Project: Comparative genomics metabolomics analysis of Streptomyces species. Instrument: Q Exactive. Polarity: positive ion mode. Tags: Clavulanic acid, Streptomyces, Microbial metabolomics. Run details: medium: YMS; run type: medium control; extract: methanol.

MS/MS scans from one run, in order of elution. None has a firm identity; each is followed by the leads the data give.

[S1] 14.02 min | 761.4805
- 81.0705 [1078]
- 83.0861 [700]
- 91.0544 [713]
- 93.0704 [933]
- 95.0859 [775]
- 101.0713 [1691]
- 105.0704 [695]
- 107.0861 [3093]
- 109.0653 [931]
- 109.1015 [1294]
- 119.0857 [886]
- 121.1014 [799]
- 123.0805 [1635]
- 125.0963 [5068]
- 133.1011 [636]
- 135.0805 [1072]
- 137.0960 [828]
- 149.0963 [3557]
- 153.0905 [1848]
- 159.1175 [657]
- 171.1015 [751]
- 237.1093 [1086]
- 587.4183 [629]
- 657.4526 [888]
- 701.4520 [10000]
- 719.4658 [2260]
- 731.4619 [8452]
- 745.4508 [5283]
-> Composition C41H70NaO11+; not identified further. Another ion of the same compound would help confirm this.

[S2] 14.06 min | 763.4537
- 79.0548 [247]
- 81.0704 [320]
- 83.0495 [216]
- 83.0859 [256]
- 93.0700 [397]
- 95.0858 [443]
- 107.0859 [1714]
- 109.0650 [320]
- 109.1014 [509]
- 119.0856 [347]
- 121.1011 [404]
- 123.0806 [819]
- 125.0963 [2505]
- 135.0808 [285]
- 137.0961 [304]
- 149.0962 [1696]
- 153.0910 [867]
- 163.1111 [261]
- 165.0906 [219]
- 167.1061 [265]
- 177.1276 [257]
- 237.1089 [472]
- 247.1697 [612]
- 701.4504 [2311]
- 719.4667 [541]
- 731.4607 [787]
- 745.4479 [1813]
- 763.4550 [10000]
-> Neutral losses: CO2 to 719.4667. Small ions: 149.0962 C10H13O+, 125.0963 C8H13O+, 123.0806 C8H11O+, 121.1011 C9H13+, 109.1014 C8H13+, 107.0859 C8H11+, 95.0858 C7H11+, 93.0700 C7H9+. No formula scored well. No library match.

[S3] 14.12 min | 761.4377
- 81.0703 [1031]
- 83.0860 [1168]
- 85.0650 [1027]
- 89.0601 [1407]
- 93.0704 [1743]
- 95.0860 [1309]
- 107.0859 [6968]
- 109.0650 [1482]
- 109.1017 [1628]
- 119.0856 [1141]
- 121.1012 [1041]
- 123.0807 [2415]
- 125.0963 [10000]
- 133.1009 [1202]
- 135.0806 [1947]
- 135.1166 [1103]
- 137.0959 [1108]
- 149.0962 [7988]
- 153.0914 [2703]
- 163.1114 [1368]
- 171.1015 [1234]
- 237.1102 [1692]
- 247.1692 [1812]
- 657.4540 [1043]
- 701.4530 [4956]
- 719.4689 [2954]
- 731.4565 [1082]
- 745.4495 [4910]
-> Small ions: 153.0914 C9H13O2+, 149.0962 C10H13O+, 135.0806 C9H11O+, 125.0963 C8H13O+, 123.0807 C8H11O+, 109.1017 C8H13+, 107.0859 C8H11+, 93.0704 C7H9+. No formula scored well. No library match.

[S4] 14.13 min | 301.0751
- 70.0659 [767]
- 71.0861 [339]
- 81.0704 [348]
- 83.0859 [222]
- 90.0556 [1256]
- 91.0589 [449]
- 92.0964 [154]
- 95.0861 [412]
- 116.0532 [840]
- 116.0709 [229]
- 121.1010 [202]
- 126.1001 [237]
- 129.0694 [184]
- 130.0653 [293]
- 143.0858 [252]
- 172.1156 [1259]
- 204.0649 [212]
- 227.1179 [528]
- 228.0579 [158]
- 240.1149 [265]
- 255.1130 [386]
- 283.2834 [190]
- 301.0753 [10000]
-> Small ions: 143.0858 C11H11+, 130.0653 C9H8N+, 121.1010 C9H13+, 95.0861 C7H11+, 83.0859 C6H11+, 81.0704 C6H9+. No formula scored well. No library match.

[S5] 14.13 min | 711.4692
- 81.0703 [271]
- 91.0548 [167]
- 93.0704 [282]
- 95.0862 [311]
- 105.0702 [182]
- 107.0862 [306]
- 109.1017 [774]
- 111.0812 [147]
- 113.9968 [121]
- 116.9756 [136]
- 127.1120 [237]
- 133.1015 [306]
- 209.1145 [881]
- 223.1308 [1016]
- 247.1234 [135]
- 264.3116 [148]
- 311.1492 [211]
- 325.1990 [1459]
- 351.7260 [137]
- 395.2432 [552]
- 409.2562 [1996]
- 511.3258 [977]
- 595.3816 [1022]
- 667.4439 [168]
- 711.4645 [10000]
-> Small ions: 133.1015 C10H13+, 127.1120 C8H15O+, 109.1017 C8H13+, 105.0702 C8H9+, 93.0704 C7H9+, 91.0548 C7H7+, 81.0703 C6H9+. No formula scored well. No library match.

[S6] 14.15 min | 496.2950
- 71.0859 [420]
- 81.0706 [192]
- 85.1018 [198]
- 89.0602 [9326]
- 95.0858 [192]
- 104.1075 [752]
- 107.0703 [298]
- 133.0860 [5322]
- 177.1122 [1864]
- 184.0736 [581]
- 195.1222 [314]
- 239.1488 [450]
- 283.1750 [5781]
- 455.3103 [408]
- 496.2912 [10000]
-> Small ions: 133.0860 C6H13O3+, 104.1075 C5H14NO+, 89.0602 C4H9O2+. No formula scored well. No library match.

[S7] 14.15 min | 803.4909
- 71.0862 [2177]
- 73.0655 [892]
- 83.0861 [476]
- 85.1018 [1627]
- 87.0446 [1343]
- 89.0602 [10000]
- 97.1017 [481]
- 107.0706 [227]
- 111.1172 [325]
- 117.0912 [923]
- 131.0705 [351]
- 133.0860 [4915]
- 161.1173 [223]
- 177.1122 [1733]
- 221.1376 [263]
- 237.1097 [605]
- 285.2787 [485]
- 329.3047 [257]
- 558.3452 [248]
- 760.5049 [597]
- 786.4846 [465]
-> Ion C43H72NaO12+, likely [M+Na]+ of C43H72O12; structure open. Another ion of the same compound would help confirm this.

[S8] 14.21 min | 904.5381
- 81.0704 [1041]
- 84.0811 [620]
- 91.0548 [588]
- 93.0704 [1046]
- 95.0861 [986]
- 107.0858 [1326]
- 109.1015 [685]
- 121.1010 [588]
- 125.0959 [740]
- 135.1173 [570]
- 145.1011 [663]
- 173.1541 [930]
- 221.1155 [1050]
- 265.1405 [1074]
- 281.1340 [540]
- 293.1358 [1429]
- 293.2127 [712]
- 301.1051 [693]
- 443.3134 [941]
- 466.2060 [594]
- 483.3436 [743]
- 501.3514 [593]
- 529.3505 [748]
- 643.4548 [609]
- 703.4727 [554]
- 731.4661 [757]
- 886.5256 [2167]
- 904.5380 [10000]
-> Small ions: 173.1541 C10H21O2+, 145.1011 C11H13+, 125.0959 C8H13O+, 109.1015 C8H13+, 107.0858 C8H11+, 95.0861 C7H11+, 93.0704 C7H9+, 81.0704 C6H9+. No formula scored well. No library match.

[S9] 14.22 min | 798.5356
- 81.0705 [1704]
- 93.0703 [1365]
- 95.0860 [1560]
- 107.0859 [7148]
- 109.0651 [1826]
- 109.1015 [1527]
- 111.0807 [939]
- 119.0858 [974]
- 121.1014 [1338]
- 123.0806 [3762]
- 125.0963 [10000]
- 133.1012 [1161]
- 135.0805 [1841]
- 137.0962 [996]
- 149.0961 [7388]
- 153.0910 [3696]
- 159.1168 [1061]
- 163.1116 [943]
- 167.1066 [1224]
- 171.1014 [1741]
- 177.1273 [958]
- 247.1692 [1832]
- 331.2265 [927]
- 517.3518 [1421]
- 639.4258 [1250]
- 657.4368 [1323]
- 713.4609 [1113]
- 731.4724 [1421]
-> Assigned ions: 149.0961 C10H13O+, 125.0963 C8H13O+. Tentatively CCC(=O)OC1(CO)OC(C2CC(C)C(C3(C)CCC(C4(C)CC(C)C5(OC(CC6CCC(C)C(C(C)C(=O)O)O6)CC(OC)C5C)O4)O3)O2)C(C)CC1C or a related isomer (C43H72O12, [M+NH4]+).

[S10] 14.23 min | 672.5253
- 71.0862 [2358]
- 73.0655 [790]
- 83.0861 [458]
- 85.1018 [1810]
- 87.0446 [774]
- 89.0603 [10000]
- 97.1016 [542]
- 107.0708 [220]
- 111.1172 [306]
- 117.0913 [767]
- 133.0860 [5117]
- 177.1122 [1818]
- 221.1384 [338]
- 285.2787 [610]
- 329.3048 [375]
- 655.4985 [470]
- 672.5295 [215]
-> Fragments: 177.1122 C8H17O4+, 133.0860 C6H13O3+, 89.0603 C4H9O2+, 71.0862 C5H11+. Tentatively CCCCCCCCCCCCCCOCCOCCOCCOCCOCCOCCOCCOCCOCCOCCO or a related isomer (C34H70O11, [M+NH4]+). Likely class: Organooxygen compounds.
Possible structures for C34H70O11 [M+NH4]+ (probability): 0.58 CCCCCCCCCCCCCCOCCOCCOCCOCCOCCOCCOCCOCCOCCOCCO | 0.42 something else

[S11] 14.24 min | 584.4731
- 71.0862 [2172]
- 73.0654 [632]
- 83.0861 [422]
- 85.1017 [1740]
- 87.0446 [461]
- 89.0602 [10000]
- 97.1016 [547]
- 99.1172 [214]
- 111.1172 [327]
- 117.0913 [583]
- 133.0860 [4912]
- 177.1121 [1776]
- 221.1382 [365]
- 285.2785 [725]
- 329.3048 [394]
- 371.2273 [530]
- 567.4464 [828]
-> Peaks explained: 177.1121 C8H17O4+, 133.0860 C6H13O3+, 89.0602 C4H9O2+, 71.0862 C5H11+. Tentatively CCCCCCCCCCCCCCOCCOCCOCCOCCOCCOCCOCCOCCO or a related isomer (C30H62O9, [M+NH4]+).
Possible structures for C30H62O9 [M+NH4]+ (probability): 0.56 CCCCCCCCCCCCCCOCCOCCOCCOCCOCCOCCOCCOCCO | 0.44 something else

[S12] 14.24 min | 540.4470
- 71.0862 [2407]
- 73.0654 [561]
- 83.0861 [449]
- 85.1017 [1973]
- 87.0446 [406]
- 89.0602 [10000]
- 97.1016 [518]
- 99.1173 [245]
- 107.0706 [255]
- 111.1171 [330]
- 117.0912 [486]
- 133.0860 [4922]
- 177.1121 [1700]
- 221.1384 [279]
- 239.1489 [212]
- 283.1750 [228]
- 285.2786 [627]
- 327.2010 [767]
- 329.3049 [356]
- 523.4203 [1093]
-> Neutral losses: NH3 to 523.4203. Assigned ions: 85.1017 C6H13+, 71.0862 C5H11+. Tentatively CCCCCCCCCCCCCCOCCOCCOCCOCCOCCOCCOCCO or a related isomer (C28H58O8, [M+NH4]+). Likely class: Organooxygen compounds.
Possible structures for C28H58O8 [M+NH4]+ (probability): 0.53 CCCCCCCCCCCCCCOCCOCCOCCOCCOCCOCCOCCO | 0.47 something else

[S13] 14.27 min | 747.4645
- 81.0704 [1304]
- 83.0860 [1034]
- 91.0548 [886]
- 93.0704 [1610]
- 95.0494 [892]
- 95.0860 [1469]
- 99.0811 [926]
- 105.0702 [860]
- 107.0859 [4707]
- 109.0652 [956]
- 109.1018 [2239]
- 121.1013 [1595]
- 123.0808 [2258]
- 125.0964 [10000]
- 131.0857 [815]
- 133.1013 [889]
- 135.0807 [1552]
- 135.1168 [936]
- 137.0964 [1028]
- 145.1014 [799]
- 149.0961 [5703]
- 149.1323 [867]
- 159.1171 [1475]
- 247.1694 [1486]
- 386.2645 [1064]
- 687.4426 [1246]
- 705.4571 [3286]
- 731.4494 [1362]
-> Tentatively Nigericin, COC1CC(CC2CCC(C)C(C(C)C(=O)O)O2)OC2(OC(C)(C3CCC(C)(C4OC(C5OC(O)(CO)C(C)CC5C)CC4C)O3)CC2C)C1C or a related isomer (C40H68O11, [M+Na]+). Another ion of the same compound would help confirm this.

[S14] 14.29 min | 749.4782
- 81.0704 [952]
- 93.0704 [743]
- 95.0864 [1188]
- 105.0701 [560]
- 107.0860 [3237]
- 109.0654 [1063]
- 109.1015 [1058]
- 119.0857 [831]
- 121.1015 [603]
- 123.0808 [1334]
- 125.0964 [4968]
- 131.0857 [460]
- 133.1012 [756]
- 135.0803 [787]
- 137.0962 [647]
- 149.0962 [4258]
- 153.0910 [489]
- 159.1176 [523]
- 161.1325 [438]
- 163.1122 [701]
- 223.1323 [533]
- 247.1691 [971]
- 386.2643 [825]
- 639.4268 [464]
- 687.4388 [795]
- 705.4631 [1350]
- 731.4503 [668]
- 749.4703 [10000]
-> Small ions: 149.0962 C10H13O+, 125.0964 C8H13O+, 123.0808 C8H11O+, 119.0857 C9H11+, 109.1015 C8H13+, 109.0654 C7H9O+, 107.0860 C8H11+, 81.0704 C6H9+. Ranked ion formulas (unconfirmed): C49H65O6+ (score 0.29, explains 78%). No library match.

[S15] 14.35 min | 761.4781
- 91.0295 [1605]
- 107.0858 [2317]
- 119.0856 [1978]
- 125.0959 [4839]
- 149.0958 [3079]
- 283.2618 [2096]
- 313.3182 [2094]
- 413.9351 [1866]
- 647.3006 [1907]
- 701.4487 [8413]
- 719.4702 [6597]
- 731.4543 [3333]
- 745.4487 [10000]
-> Neutral losses: C2H2O to 719.4702. Small ions: 125.0959 C8H13O+, 119.0856 C9H11+, 107.0858 C8H11+, 91.0295 C5H3N2+. No formula scored well. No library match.

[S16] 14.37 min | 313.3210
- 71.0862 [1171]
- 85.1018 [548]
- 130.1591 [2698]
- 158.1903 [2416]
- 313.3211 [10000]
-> Assigned ions: 158.1903 C10H24N+, 130.1591 C8H20N+, 85.1018 C6H13+, 71.0862 C5H11+. Tentatively 1-decyl-3-octylurea, CCCCCCCCCCNC(=O)NCCCCCCCC or a related isomer (C19H40N2O, [M+H]+). Likely class: Organic carbonic acids and derivatives.
Possible structures for C19H40N2O [M+H]+ (probability): 0.51 1-decyl-3-octylurea, CCCCCCCCCCNC(=O)NCCCCCCCC | 0.49 something else

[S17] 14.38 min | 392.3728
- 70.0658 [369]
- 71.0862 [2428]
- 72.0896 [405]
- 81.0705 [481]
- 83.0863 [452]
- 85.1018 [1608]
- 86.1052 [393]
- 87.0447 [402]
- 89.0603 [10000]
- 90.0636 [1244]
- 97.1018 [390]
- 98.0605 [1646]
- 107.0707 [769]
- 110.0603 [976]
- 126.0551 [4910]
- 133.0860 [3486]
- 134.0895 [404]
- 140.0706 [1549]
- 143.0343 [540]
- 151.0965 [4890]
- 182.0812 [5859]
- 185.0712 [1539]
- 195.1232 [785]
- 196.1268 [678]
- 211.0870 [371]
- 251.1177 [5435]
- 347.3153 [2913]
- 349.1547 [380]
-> Neutral losses: C2H7N to 347.3153. Ion C22H50NO4+, likely [M+NH4]+ of C22H46O4; structure open. Likely class: Organooxygen compounds. This scan alone may not settle the call.
Possible structures for C22H46O4 [M+NH4]+ (probability): 0.45 2-[2-(2-hexadecoxyethoxy)ethoxy]ethanol, CCCCCCCCCCCCCCCCOCCOCCOCCO | 0.55 something else

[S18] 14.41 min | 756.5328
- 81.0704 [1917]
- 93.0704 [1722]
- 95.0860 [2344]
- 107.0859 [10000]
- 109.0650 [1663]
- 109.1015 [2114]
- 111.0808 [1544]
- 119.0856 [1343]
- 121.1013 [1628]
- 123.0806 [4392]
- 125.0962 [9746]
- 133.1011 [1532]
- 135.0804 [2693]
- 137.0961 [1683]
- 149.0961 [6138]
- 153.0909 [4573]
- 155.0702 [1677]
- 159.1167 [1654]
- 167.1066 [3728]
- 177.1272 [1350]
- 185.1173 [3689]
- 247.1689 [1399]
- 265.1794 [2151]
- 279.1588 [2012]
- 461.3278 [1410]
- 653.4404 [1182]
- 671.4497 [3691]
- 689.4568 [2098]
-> Small ions: 149.0961 C10H13O+, 135.0804 C9H11O+, 125.0962 C8H13O+, 123.0806 C8H11O+, 109.1015 C8H13+, 107.0859 C8H11+, 95.0860 C7H11+, 81.0704 C6H9+. No formula scored well. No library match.

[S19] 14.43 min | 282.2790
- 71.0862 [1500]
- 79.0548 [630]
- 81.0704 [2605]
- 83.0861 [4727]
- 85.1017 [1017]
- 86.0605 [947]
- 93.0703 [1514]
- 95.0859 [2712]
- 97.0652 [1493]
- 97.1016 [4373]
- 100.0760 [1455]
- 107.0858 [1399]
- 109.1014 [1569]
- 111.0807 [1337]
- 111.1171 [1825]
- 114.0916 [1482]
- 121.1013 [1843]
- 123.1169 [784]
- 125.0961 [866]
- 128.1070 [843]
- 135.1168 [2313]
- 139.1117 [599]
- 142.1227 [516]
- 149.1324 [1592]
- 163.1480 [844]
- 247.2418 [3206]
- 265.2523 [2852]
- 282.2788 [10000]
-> Neutral losses: NH3 to 265.2523, H2O + NH3 to 247.2418. Main product ions: 265.2523 C18H33O+, 247.2418 C18H31+, 97.1016 C7H13+, 83.0861 C6H11+. A weak lead: FA 18:1 amide, C18H35NO, [M+H]+.
